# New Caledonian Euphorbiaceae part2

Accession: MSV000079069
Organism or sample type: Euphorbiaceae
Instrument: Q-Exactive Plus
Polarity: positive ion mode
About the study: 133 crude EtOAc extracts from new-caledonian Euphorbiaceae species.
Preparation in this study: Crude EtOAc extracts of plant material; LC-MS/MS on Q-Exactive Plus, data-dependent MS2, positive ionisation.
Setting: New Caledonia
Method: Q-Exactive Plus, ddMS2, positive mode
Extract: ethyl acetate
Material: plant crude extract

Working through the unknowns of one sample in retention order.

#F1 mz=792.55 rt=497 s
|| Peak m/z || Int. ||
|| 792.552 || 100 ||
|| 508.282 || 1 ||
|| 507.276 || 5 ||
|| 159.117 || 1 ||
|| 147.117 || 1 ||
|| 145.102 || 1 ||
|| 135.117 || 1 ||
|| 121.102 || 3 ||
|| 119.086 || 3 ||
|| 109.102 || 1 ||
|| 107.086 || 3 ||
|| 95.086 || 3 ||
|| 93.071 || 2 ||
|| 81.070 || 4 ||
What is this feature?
Fragments with one fitting formula: 159.117 C12H15+, 147.117 C11H15+, 135.117 C10H15+, 119.086 C9H11+, 109.102 C8H13+, 107.086 C8H11+, 95.086 C7H11+, 93.071 C7H9+, 81.070 C6H9+. No formula scored well. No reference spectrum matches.

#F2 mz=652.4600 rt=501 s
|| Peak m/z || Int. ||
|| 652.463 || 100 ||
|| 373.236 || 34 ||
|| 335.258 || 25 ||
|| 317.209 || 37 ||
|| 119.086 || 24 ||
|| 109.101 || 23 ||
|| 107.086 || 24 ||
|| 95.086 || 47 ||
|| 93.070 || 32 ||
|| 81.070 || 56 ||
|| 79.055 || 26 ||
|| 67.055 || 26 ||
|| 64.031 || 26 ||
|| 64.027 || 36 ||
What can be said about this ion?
Fragments with one fitting formula: 119.086 C9H11+, 109.101 C8H13+, 107.086 C8H11+, 95.086 C7H11+, 93.070 C7H9+, 81.070 C6H9+, 79.055 C6H7+, 67.055 C5H7+. No formula scored well. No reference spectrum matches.

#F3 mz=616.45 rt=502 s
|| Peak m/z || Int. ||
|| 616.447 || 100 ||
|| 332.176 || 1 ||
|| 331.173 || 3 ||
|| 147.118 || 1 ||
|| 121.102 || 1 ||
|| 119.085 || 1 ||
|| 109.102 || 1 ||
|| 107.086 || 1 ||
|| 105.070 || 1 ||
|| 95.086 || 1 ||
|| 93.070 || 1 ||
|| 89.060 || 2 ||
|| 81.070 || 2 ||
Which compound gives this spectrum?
Fragments with one fitting formula: 147.118 C11H15+, 119.085 C9H11+, 109.102 C8H13+, 107.086 C8H11+, 105.070 C8H9+, 95.086 C7H11+, 93.070 C7H9+, 89.060 C4H9O2+, 81.070 C6H9+. Possible markers: 89.060 (polyethylene glycol unit). No formula scored well. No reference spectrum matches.

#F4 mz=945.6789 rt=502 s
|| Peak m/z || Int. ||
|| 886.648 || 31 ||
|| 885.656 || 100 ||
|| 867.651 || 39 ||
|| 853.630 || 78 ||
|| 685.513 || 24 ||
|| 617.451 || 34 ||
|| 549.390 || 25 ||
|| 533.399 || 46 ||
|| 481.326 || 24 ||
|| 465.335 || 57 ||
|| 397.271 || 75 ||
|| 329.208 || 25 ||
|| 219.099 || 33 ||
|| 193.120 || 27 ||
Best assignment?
No formula scored well. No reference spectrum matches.

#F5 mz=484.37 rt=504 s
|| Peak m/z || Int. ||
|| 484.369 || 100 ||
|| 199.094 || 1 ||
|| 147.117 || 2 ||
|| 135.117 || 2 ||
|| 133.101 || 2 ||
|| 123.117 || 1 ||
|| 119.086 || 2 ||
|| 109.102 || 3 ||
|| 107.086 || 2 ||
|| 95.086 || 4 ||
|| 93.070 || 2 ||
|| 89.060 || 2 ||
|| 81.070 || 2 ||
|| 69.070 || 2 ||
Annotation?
Fragments with one fitting formula: 147.117 C11H15+, 135.117 C10H15+, 133.101 C10H13+, 123.117 C9H15+, 119.086 C9H11+, 109.102 C8H13+, 107.086 C8H11+, 95.086 C7H11+, 93.070 C7H9+, 89.060 C4H9O2+, 81.070 C6H9+, 69.070 C5H9+. Possible markers: 89.060 (polyethylene glycol unit). No formula scored well. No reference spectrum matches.

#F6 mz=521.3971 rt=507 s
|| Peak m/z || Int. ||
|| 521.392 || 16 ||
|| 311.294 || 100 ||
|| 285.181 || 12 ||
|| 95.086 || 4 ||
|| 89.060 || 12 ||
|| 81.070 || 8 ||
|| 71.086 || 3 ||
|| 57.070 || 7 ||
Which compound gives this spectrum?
Fragments with one fitting formula: 89.060 C4H9O2+, 81.070 C6H9+, 57.070 C4H9+. No formula scored well. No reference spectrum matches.

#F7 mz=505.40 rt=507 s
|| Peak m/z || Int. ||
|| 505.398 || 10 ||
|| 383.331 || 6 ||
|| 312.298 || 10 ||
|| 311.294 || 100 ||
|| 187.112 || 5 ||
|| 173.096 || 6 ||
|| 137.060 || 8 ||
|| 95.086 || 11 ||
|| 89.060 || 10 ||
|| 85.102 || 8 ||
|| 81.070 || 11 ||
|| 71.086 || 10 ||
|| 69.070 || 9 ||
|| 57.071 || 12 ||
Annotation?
Fragments with one fitting formula: 95.086 C7H11+, 89.060 C4H9O2+, 85.102 C6H13+, 81.070 C6H9+, 71.086 C5H11+, 69.070 C5H9+. No formula scored well. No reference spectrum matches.

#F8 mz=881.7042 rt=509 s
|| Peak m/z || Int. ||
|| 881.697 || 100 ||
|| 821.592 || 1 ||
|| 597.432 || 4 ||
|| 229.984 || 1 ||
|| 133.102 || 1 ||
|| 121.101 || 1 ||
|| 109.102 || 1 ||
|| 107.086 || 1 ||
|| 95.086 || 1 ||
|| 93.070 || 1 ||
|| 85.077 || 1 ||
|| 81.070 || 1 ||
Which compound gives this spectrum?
Fragments with one fitting formula: 133.102 C10H13+, 109.102 C8H13+, 107.086 C8H11+, 93.070 C7H9+, 85.077 C4H9N2+, 81.070 C6H9+. No formula scored well. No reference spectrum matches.

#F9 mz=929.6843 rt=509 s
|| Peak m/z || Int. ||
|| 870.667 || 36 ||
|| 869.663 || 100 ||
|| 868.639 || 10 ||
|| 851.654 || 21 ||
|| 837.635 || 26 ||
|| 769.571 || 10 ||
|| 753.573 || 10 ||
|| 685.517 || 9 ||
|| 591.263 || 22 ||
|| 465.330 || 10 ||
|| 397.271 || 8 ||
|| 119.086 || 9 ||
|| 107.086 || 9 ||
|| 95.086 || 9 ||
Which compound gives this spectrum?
Fragments with one fitting formula: 119.086 C9H11+, 107.086 C8H11+, 95.086 C7H11+. No formula scored well. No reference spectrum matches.

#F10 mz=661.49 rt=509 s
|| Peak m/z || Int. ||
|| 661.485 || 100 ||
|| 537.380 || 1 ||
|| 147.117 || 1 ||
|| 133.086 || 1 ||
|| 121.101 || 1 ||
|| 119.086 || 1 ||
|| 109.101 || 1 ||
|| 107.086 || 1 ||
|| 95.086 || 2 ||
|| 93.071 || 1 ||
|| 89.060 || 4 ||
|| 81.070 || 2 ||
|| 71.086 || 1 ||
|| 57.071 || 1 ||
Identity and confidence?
Fragments with one fitting formula: 147.117 C11H15+, 133.086 C6H13O3+, 119.086 C9H11+, 109.101 C8H13+, 107.086 C8H11+, 95.086 C7H11+, 89.060 C4H9O2+, 81.070 C6H9+. Possible markers: 89.060 (polyethylene glycol unit). No formula scored well. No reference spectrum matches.

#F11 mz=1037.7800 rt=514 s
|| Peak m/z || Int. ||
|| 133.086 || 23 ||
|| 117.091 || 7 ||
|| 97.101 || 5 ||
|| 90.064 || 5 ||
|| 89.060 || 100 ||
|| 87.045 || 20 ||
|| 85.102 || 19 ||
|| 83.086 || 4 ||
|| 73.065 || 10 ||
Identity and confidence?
Fragments with one fitting formula: 133.086 C6H13O3+, 117.091 C6H13O2+, 89.060 C4H9O2+, 87.045 C4H7O2+, 85.102 C6H13+, 73.065 C4H9O+. Possible markers: 133.086 (polyethylene glycol unit), 89.060 (polyethylene glycol unit). No formula scored well. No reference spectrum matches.

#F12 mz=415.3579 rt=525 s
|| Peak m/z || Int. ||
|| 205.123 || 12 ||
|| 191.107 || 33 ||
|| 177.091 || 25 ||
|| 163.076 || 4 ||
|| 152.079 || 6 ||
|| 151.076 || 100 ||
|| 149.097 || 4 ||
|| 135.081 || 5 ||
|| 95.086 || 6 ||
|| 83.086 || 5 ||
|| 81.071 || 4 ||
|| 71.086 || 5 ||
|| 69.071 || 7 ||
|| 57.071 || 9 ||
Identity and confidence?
Fragments with one fitting formula: 151.076 C9H11O2+, 71.086 C5H11+. No formula scored well. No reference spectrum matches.

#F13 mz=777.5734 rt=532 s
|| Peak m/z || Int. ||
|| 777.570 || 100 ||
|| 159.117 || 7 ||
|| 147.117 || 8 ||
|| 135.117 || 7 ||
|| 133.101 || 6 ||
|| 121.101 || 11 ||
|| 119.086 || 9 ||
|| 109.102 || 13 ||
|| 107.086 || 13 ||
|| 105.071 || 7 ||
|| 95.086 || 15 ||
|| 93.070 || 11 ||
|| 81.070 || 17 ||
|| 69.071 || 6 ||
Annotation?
Fragments with one fitting formula: 159.117 C12H15+, 147.117 C11H15+, 135.117 C10H15+, 133.101 C10H13+, 119.086 C9H11+, 109.102 C8H13+, 107.086 C8H11+, 105.071 C8H9+, 95.086 C7H11+, 93.070 C7H9+, 81.070 C6H9+. No formula scored well. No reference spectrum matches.

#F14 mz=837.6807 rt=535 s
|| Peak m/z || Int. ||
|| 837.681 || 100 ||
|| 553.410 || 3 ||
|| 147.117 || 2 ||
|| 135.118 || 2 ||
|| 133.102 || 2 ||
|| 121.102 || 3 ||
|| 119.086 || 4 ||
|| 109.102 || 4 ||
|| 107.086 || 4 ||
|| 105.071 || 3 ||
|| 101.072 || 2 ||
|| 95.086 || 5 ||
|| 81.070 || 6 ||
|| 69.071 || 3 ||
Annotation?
Fragments with one fitting formula: 147.117 C11H15+, 119.086 C9H11+, 109.102 C8H13+, 107.086 C8H11+, 95.086 C7H11+, 81.070 C6H9+. No formula scored well. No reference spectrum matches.

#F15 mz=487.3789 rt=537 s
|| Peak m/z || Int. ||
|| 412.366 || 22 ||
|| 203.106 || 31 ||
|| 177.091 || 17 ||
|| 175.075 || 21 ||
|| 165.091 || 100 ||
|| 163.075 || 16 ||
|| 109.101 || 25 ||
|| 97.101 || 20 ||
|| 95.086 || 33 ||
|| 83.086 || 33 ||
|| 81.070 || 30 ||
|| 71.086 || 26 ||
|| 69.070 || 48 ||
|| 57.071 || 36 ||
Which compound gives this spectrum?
Fragments with one fitting formula: 109.101 C8H13+, 97.101 C7H13+, 95.086 C7H11+, 83.086 C6H11+, 81.070 C6H9+, 71.086 C5H11+, 69.070 C5H9+. No formula scored well. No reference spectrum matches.

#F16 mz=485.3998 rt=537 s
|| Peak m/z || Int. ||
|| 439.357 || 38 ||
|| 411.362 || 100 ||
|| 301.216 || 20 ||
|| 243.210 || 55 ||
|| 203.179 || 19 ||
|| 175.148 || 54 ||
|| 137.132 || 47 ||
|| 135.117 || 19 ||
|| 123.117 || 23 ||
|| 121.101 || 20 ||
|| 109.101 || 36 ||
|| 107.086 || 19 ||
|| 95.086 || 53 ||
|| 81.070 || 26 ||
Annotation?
Fragments with one fitting formula: 137.132 C10H17+, 135.117 C10H15+, 123.117 C9H15+, 109.101 C8H13+, 107.086 C8H11+, 95.086 C7H11+, 81.070 C6H9+. No formula scored well. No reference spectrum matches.

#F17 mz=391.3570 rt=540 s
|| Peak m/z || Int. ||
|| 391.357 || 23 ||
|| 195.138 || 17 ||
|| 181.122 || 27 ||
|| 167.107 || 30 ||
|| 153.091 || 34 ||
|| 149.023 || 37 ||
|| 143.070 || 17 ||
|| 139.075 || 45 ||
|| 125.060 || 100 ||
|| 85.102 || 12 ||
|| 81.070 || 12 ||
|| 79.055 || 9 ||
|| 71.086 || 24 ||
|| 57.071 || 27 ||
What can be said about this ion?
Fragments with one fitting formula: 143.070 C7H11O3+, 125.060 C7H9O2+, 85.102 C6H13+, 81.070 C6H9+, 79.055 C6H7+, 71.086 C5H11+. No formula scored well. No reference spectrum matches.

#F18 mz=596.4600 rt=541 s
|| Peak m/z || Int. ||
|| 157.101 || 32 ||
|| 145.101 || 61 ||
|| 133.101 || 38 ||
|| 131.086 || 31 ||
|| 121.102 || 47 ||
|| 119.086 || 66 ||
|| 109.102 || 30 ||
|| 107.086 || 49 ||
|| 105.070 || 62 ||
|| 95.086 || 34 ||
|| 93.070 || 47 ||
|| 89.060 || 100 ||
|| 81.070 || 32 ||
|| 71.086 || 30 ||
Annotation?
Fragments with one fitting formula: 157.101 C12H13+, 145.101 C11H13+, 133.101 C10H13+, 131.086 C10H11+, 119.086 C9H11+, 109.102 C8H13+, 107.086 C8H11+, 105.070 C8H9+, 95.086 C7H11+, 93.070 C7H9+, 89.060 C4H9O2+, 81.070 C6H9+. Possible markers: 89.060 (polyethylene glycol unit). No formula scored well. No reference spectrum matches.

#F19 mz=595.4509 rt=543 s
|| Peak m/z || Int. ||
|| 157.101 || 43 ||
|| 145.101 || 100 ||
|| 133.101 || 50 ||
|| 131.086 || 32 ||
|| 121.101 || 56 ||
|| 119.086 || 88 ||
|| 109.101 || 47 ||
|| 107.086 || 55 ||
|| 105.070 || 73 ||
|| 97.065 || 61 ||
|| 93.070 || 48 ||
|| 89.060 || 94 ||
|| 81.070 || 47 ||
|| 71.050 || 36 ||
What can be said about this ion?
Fragments with one fitting formula: 157.101 C12H13+, 145.101 C11H13+, 133.101 C10H13+, 131.086 C10H11+, 119.086 C9H11+, 109.101 C8H13+, 107.086 C8H11+, 105.070 C8H9+, 97.065 C6H9O+, 93.070 C7H9+, 89.060 C4H9O2+, 81.070 C6H9+, 71.050 C4H7O+. Possible markers: 89.060 (polyethylene glycol unit). No formula scored well. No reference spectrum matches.

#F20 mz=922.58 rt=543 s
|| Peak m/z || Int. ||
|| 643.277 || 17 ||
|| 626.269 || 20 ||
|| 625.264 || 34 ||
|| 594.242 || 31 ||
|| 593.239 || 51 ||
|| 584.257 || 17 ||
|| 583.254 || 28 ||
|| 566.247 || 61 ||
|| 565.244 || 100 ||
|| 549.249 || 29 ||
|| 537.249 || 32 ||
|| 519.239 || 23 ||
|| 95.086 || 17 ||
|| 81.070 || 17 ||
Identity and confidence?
Best ion formula, uncertain: C55H77N4O8+. What was isolated is the M+1 isotope of that ion. Estimated probability 0.69.

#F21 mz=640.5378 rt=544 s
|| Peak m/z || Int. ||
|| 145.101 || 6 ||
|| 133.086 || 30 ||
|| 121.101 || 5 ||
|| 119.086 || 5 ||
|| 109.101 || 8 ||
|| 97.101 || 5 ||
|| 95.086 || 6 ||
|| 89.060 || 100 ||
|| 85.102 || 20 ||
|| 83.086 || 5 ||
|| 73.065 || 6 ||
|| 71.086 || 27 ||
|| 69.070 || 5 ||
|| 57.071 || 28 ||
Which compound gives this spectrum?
Fragments with one fitting formula: 145.101 C11H13+, 133.086 C6H13O3+, 119.086 C9H11+, 109.101 C8H13+, 97.101 C7H13+, 95.086 C7H11+, 89.060 C4H9O2+, 85.102 C6H13+, 73.065 C4H9O+, 71.086 C5H11+, 69.070 C5H9+. Possible markers: 133.086 (polyethylene glycol unit), 89.060 (polyethylene glycol unit). No formula scored well. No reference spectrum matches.

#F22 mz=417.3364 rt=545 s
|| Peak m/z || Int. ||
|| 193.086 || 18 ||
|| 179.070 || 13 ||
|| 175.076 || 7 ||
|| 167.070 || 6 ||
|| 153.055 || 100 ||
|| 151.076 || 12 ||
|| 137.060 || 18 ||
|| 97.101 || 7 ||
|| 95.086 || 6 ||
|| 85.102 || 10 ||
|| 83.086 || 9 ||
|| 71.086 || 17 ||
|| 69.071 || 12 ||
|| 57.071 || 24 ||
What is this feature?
Fragments with one fitting formula: 153.055 C8H9O3+, 97.101 C7H13+, 95.086 C7H11+, 85.102 C6H13+, 83.086 C6H11+, 71.086 C5H11+. No formula scored well. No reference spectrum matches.

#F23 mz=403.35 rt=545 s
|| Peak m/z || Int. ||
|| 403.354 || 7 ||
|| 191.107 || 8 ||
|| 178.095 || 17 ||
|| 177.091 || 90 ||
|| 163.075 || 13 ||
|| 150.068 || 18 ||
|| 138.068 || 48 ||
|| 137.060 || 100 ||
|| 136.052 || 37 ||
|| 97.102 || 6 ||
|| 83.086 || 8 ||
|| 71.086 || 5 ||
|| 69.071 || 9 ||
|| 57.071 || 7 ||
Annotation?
Fragments with one fitting formula: 137.060 C8H9O2+, 97.102 C7H13+, 83.086 C6H11+, 71.086 C5H11+. No formula scored well. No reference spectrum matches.

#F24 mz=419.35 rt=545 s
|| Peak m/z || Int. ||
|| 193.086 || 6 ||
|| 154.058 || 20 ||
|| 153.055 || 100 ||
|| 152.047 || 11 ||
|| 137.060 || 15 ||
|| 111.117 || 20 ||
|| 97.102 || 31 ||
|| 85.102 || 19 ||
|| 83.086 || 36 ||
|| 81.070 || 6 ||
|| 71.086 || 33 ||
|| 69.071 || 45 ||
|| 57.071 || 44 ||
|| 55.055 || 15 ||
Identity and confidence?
Fragments with one fitting formula: 153.055 C8H9O3+, 111.117 C8H15+, 97.102 C7H13+, 85.102 C6H13+, 83.086 C6H11+, 81.070 C6H9+. No formula scored well. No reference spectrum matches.

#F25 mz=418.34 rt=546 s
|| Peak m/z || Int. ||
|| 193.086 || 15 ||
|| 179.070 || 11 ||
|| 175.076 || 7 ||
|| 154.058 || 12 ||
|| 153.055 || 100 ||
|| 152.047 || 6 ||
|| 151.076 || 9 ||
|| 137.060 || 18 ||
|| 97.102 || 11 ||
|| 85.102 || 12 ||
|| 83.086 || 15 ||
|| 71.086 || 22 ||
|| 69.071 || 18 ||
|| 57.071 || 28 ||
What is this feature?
Ion formula C27H45O3+; adduct and structure open. What was isolated is the M+1 isotope of that ion. Estimated probability 0.90.

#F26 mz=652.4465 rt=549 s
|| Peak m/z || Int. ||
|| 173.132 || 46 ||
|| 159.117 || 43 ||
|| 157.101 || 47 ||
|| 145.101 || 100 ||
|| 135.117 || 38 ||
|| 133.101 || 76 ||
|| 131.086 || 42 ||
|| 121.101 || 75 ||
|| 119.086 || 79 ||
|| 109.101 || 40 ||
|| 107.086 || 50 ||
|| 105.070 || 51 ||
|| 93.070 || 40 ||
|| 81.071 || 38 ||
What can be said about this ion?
Fragments with one fitting formula: 173.132 C13H17+, 159.117 C12H15+, 157.101 C12H13+, 145.101 C11H13+, 135.117 C10H15+, 133.101 C10H13+, 131.086 C10H11+, 119.086 C9H11+, 109.101 C8H13+, 107.086 C8H11+, 105.070 C8H9+, 93.070 C7H9+, 81.071 C6H9+. No formula scored well. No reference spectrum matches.

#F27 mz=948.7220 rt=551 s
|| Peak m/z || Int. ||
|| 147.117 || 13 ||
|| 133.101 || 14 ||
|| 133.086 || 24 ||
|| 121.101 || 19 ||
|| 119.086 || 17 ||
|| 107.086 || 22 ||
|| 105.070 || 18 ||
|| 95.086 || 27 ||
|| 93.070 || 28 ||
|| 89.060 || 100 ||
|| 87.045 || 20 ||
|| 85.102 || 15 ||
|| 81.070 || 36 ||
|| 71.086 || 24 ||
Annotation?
Fragments with one fitting formula: 147.117 C11H15+, 133.101 C10H13+, 133.086 C6H13O3+, 119.086 C9H11+, 107.086 C8H11+, 105.070 C8H9+, 95.086 C7H11+, 93.070 C7H9+, 89.060 C4H9O2+, 87.045 C4H7O2+, 85.102 C6H13+, 81.070 C6H9+. Possible markers: 133.086 (polyethylene glycol unit), 89.060 (polyethylene glycol unit). No formula scored well. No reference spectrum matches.

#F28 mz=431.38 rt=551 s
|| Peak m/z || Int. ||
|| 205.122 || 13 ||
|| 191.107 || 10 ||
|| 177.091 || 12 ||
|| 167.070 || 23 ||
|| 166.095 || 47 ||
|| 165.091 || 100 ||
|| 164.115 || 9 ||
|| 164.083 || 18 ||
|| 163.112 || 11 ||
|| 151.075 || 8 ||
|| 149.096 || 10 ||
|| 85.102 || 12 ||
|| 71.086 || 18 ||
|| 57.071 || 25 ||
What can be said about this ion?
Fragments with one fitting formula: 163.112 C11H15O+, 149.096 C10H13O+, 85.102 C6H13+, 71.086 C5H11+. No formula scored well. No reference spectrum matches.

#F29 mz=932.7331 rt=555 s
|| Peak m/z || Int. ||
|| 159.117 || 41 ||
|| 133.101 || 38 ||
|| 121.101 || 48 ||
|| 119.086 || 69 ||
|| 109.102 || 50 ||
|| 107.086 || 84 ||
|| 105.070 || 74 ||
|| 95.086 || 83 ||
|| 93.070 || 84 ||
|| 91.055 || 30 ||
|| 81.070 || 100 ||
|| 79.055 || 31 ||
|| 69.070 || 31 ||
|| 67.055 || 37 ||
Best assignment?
Fragments with one fitting formula: 159.117 C12H15+, 133.101 C10H13+, 119.086 C9H11+, 109.102 C8H13+, 107.086 C8H11+, 105.070 C8H9+, 95.086 C7H11+, 93.070 C7H9+, 91.055 C7H7+, 81.070 C6H9+, 79.055 C6H7+, 69.070 C5H9+, 67.055 C5H7+. Possible markers: 91.055 (benzyl or tropylium). No formula scored well. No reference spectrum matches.
